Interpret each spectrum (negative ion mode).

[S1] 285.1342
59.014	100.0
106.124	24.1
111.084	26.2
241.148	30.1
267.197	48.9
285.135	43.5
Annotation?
Tentative composition C14H21O6-. The spectrum may be mixed. It comes off at 678 s. Energy setting: 30.

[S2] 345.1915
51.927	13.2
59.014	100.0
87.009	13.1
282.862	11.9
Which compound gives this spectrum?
Tentative composition C17H29O7-. The spectrum may be mixed. It comes off at 678 s. Energy setting: 30.
Peak formulas, by exact mass: 59.014 = C2H3O2-; 87.009 = C3H3O3-

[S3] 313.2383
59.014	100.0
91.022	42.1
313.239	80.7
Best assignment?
The ion is C18H33O4-. This scan alone may not settle the call. The spectrum may be mixed. It comes off at 678 s. Energy setting: 30.
Peak formulas, by exact mass: 59.014 = C2H3O2-; 313.239 = C18H33O4- (precursor)

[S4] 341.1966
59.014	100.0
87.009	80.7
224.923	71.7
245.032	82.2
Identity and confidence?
Tentative composition C18H29O6-. The spectrum may be mixed. It comes off at 678 s. Energy setting: 30.
Peak formulas, by exact mass: 59.014 = C2H3O2-; 87.009 = C3H3O3-

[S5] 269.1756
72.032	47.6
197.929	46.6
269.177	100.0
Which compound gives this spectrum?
Tentative composition C15H25O4-. This scan alone may not settle the call. The spectrum may be mixed. It comes off at 678 s. Energy setting: 30.

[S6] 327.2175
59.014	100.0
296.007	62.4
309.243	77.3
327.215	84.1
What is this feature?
The ion is C18H31O5-. This scan alone may not settle the call. The spectrum may be mixed. It comes off at 678 s. Energy setting: 30.

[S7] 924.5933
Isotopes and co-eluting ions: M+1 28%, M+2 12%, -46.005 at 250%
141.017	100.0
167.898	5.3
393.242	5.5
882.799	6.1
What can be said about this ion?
Tentative composition C50H87NO12P-. Another ion of the same compound would help confirm this. Some main peaks are unassigned, so the spectrum may be mixed. It comes off at 678 s. Energy setting: 30.

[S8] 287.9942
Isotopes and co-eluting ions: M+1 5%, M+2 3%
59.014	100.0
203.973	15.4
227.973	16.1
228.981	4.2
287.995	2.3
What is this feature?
Precursor loses C2H4O2 to 227.973. Tentative formulas, best first: C8H8N3O5P2- 0.64; C6H11NO8PS- 0.19. Top candidate: [M-H]- of C8H9N3O5P2. Assuming C8H8N3O5P2-: main product ions: 227.973 C6H4N3O3P2-, 203.973 C4H4N3O3P2-, 59.014 C2H3O2-. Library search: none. It comes off at 679 s. Energy setting: 30.

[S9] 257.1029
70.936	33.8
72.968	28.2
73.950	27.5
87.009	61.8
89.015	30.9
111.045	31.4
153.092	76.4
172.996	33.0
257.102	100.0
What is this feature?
The ion is C12H17O6-. This scan alone may not settle the call. The spectrum may be mixed. It comes off at 679 s. Energy setting: 30.
Peak formulas, by exact mass: 87.009 = C3H3O3-; 111.045 = C6H7O2-; 153.092 = C9H13O2-; 257.102 = C12H17O6- (precursor)

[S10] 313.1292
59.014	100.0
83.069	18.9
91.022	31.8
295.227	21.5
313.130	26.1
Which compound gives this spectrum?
Tentative composition C15H21O7-. This scan alone may not settle the call. The spectrum may be mixed. It comes off at 679 s. Energy setting: 30.
Peak formulas, by exact mass: 59.014 = C2H3O2-; 313.130 = C15H21O7- (precursor)

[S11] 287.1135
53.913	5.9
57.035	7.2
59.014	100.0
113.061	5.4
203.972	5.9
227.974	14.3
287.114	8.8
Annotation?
Tentative composition C13H19O7-. The spectrum may be mixed. It comes off at 679 s. Energy setting: 30.
Peak formulas, by exact mass: 57.035 = C3H5O-; 59.014 = C2H3O2-; 113.061 = C6H9O2-; 287.114 = C13H19O7- (precursor)

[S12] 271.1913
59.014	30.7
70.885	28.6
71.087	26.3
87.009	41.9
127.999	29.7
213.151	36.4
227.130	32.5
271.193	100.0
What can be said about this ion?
Tentative composition C15H27O4-. The spectrum may be mixed. It comes off at 679 s. Energy setting: 30.

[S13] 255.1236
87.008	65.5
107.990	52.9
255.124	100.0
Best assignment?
The ion is C13H19O5-. This scan alone may not settle the call. The spectrum may be mixed. It comes off at 679 s. Energy setting: 30.
Peak formulas, by exact mass: 87.008 = C3H3O3-; 255.124 = C13H19O5- (precursor)
Possible structures for C13H20O5 [M-H]- (probability): Tricladic acid A, C=C(C(=O)O)C(=CCCCCCC(C)O)C(=O)O: 0.04; Tricladic acid C, C=C(C(=O)O)C(=CCCCCCCCO)C(=O)O: 0.04; Tricladic acid B, C=C(C(=O)O)C(=CCCCCC(O)CC)C(=O)O: 0.04; none of these: 0.88

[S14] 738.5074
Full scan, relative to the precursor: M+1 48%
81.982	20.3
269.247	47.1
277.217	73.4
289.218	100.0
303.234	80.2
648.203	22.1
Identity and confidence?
C41H73NO8P-; most likely C41H74NO8P as [M-H]-. No structure assigned. Class: Glycerophospholipids. It comes off at 680 s. Energy setting: 30.
Peak formulas, by exact mass: 277.217 = C18H29O2-; 289.218 = C19H29O2-

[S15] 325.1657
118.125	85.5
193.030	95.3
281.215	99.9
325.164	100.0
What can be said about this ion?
Tentative composition C17H25O6-. This scan alone may not settle the call. The spectrum may be mixed. It comes off at 680 s. Energy setting: 30.

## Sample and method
Species: Caenorhabditis elegans
Instrument: Thermo Orbitrap ID-X Tribrid
Material: whole worms (day 1 adults)
Method: negative mode lipidomics, C18
Time: day 1 adult
Genotype: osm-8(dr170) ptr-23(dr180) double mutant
Medium: NGM plates with OP50, 51 mM NaCl
Sample: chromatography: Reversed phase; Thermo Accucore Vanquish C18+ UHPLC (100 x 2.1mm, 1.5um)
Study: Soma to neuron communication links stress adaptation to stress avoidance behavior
